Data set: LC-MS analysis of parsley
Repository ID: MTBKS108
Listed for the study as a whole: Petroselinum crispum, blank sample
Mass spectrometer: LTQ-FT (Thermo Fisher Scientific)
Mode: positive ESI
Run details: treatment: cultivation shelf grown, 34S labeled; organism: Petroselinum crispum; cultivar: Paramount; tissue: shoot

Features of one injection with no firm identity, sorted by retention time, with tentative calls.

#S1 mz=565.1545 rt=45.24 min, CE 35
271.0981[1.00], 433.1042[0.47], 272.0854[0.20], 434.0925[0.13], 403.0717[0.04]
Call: Best ion formula, uncertain: C26H29O14+. This scan alone may not settle the call.

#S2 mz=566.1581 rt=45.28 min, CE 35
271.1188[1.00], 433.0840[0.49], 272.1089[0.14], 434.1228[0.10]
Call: Best ion formula, uncertain: C26H29O14+. The selected precursor is its M+1 isotope peak.

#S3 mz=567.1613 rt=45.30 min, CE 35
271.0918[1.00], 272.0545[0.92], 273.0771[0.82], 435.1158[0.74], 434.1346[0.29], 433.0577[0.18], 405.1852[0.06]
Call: Best ion formula, uncertain: C26H29O14+. The selected precursor is its M+2 isotope peak.
